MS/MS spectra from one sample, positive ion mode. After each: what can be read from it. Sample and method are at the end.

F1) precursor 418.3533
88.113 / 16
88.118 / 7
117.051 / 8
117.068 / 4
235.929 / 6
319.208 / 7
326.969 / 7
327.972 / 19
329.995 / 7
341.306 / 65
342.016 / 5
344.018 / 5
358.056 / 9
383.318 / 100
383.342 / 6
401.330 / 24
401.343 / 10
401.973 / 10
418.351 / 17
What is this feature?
Precursor loses H2O + NH3 to 383.318. Formula candidates: C23H48NO5+ 0.79. If C23H48NO5+: main product ions: 401.330 C23H45O5+, 383.318 C23H43O4+, 341.306 C21H41O3+. tR 249 s.

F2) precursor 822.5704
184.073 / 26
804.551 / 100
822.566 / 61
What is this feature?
Tentative composition C46H81NO9P+. This scan alone may not settle the call. tR 261 s.

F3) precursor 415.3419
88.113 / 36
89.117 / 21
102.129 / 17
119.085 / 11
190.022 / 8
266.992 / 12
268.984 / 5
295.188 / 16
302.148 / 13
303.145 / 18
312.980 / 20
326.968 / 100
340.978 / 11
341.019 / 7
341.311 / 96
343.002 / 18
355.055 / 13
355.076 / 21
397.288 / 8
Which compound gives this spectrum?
Low-mass fragments fit 102.129 C6H16N+, 88.113 C5H14N+. tR 262 s.

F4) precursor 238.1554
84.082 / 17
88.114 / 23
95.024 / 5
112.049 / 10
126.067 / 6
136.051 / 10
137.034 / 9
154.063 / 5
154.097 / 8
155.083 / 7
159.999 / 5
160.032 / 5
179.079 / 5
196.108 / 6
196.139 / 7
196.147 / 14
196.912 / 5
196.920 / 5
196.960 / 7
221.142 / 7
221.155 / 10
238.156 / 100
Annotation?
Precursor loses C3H6 to 196.108. tR 254 s.

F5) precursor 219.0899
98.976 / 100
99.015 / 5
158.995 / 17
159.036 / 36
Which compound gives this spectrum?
Likely metal adduct ion. tR 259 s.

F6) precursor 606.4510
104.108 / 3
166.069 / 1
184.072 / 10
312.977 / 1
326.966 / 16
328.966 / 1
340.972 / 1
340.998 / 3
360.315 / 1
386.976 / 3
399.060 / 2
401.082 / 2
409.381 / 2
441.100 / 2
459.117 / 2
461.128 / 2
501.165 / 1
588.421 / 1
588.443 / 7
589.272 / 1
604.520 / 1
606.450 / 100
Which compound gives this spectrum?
Tentative composition C32H65NO7P+. tR 263 s.

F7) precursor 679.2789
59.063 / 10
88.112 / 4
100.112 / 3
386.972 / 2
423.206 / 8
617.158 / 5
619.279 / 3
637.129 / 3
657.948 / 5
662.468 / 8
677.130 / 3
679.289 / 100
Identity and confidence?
Low-mass fragments fit 100.112 C6H14N+, 88.112 C5H14N+. tR 248 s.

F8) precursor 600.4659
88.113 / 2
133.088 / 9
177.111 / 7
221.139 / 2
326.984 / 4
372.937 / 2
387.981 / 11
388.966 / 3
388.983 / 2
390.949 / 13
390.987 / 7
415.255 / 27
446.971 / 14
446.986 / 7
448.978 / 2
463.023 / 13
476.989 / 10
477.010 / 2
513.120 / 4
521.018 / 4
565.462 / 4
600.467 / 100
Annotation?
Tentative composition C30H66NO10+. This scan alone may not settle the call. tR 263 s.

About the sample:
Run type: pooled QC
Dataset: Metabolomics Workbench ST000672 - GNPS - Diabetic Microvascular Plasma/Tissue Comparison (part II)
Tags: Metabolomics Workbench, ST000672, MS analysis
